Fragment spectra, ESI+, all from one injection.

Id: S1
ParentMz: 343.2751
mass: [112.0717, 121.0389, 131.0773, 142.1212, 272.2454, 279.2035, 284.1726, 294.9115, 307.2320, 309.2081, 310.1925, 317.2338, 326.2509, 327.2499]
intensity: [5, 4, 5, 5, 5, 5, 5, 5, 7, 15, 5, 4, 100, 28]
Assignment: Ranked ion formulas (unconfirmed): C22H35N2O+ 0.73. Top candidate: [M+H]+ of C22H34N2O. Assuming C22H35N2O+: peaks explained: 326.2509 C22H32NO+, 142.1212 C8H16NO+, 121.0389 C6H5N2O+. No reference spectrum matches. Retention 19.7 min.

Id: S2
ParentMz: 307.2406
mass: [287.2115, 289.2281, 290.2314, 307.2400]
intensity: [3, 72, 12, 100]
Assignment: Tentative composition C16H36O3P+. Retention 19.5 min.

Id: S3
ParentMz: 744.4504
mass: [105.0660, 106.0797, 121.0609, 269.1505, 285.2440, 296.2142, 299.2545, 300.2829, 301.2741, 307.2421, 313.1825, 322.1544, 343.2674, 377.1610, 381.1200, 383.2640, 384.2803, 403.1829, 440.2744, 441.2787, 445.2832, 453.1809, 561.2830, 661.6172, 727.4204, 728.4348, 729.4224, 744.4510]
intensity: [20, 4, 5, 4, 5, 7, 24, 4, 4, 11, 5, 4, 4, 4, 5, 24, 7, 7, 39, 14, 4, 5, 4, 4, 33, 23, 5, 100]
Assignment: Neutral losses: NH3 to 727.4204. Ranked ion formulas (unconfirmed): C33H66N3O15+ 0.10; C37H66N3O10S+ 0.09. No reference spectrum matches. Retention 19.7 min.

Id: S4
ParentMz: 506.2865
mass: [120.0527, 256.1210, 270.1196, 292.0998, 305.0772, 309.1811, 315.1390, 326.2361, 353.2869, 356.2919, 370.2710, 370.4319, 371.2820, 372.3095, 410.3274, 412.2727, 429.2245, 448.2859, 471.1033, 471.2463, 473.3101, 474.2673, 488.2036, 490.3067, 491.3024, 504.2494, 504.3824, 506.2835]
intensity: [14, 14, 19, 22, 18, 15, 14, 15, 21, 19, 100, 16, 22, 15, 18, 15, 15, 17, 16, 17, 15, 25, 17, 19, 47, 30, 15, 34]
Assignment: Neutral losses: H2O + NH3 to 471.2463. No confident formula. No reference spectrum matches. Retention 19.4 min.

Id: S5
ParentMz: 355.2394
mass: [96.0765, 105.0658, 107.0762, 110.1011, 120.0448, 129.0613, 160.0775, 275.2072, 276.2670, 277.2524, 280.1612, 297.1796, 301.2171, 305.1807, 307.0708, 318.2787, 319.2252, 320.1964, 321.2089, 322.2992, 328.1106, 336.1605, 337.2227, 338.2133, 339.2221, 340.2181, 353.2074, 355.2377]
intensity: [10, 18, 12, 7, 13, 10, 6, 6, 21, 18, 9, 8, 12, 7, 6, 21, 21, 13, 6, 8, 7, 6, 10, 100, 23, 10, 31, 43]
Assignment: Tentative composition C22H31N2O2+. Retention 19.4 min.
Peaks:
- m/z 105.0658 C3H9N2O2+
- m/z 120.0448 C7H6NO+
- m/z 160.0775 C10H10NO+
- m/z 301.2171 C20H29O2+ loss of C2H2N2
- m/z 338.2133 C22H28NO2+ loss of NH3
- m/z 355.2377 C22H31N2O2+ precursor

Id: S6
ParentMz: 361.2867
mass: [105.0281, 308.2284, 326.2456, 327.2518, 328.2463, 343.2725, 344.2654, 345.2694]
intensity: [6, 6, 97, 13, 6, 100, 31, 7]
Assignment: Neutral losses: H2O to 343.2725, H2O + NH3 to 326.2456. No confident formula. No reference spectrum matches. Retention 19.7 min.

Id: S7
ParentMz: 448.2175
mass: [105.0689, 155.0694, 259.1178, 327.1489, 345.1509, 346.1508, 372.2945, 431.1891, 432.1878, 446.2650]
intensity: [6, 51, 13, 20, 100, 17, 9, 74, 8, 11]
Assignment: Neutral losses: NH3 to 431.1891. Ranked ion formulas (unconfirmed): C20H34NO10+ 0.51; C24H34NO5S+ 0.29. Top candidate: [M+NH4]+ of C20H30O10. Assuming C20H34NO10+: assigned ions: 432.1878 C19H30NO10+, 431.1891 C20H31O10+, 346.1508 C15H24NO8+, 345.1509 C16H25O8+, 259.1178 C12H19O6+, 155.0694 C8H11O3+, 105.0689 C8H9+. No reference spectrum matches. Retention 19.6 min.

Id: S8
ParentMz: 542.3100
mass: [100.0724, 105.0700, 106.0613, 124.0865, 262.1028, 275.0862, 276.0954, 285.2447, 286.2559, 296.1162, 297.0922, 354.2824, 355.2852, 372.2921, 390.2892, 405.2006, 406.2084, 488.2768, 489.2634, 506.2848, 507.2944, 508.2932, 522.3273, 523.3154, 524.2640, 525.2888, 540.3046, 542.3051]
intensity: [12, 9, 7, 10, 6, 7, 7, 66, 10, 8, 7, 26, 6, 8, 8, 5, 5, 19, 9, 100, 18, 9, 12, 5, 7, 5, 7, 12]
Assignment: Neutral losses: 2 H2O to 506.2848, 3 H2O to 488.2768. No confident formula. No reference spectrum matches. Retention 19.4 min.

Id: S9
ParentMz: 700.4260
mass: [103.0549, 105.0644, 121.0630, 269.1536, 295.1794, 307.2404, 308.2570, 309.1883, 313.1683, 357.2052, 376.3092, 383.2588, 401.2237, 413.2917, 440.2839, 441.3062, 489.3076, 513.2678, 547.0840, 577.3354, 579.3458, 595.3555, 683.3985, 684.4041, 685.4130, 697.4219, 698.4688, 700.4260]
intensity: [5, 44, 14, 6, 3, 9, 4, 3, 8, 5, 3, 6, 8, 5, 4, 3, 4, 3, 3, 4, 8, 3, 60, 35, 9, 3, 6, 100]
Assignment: Neutral losses: NH3 to 683.3985. Low-mass fragments fit 105.0644 C3H9N2O2+. Ranked ion formulas (unconfirmed): C31H62N3O14+ 0.22. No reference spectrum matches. Retention 19.7 min.

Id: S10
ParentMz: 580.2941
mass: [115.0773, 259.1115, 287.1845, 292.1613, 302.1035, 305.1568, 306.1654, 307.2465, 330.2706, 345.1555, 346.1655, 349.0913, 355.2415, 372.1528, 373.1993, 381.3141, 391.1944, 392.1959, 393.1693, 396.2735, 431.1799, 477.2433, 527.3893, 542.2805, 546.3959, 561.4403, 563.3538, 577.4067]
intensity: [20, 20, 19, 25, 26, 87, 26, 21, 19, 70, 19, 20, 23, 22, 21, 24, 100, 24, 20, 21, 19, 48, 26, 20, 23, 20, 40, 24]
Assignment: Low-mass fragments fit 115.0773 C6H11O2+. Ranked ion formulas (unconfirmed): C33H42NO8+ 0.13. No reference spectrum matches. Retention 19.5 min.

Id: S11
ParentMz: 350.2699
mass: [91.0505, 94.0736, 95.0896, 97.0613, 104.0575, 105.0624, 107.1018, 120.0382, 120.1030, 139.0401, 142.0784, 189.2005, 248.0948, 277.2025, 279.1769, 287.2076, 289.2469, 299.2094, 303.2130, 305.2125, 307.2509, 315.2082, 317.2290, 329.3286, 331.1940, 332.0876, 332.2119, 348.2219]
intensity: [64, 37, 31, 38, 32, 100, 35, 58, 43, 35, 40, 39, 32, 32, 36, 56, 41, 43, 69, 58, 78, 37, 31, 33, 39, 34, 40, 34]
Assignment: Neutral losses: C2H7N to 305.2125. Low-mass fragments fit 120.1030 C5H14NO2+. No confident formula. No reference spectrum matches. Retention 19.8 min.

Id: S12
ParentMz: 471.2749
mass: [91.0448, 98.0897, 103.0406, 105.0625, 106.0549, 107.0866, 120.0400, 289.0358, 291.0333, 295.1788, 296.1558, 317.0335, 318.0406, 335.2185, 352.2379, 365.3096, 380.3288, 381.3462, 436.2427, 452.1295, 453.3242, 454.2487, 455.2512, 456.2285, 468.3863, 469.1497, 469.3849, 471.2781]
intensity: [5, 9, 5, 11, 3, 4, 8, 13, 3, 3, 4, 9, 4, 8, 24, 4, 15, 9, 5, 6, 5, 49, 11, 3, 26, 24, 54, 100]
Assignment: Neutral losses: NH3 to 454.2487. Low-mass fragments fit 107.0866 C8H11+. No confident formula. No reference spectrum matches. Retention 19.6 min.

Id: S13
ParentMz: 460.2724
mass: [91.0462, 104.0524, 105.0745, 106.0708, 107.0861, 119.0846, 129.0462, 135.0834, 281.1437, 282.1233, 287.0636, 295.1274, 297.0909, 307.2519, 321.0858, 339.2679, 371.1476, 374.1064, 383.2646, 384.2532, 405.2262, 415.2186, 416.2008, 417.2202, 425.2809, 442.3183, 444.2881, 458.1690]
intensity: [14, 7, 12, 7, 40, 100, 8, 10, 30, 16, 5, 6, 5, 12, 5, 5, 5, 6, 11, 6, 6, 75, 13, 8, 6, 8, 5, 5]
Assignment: No confident formula. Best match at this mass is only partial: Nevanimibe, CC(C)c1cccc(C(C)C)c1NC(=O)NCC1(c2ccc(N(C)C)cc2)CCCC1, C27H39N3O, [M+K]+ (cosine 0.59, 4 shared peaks). Retention 19.5 min.

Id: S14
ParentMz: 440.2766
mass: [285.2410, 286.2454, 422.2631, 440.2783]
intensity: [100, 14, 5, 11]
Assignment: Ranked ion formulas (unconfirmed): C20H43NO7P+ 0.45. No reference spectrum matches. Retention 19.3 min.

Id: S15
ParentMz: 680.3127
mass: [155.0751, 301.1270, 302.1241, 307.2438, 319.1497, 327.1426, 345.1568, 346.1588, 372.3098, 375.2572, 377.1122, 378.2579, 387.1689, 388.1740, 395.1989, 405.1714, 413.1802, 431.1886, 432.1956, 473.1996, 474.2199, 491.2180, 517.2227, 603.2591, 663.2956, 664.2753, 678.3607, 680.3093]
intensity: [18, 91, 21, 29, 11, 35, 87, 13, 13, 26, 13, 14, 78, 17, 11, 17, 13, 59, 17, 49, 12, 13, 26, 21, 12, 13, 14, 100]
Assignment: Ranked ion formulas (unconfirmed): C30H50NO16+ 0.25; C37H46NO11+ 0.09; C34H50NO11S+ 0.09. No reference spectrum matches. Retention 19.6 min.

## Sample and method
Organisms in the study include: Salinispora, Pseudomonas stutzeri, Pseudomonas plecoglossicida, Bacillus velezensis
Instrument: micrOTOF-Q II
Preparation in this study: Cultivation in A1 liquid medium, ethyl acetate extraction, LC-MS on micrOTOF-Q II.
Sample metadata: material: culture extract; medium: A1 liquid medium; extract: ethyl acetate
Data set: Dataset Creation from GNPS Molcular Networking - LOTE03
MassIVE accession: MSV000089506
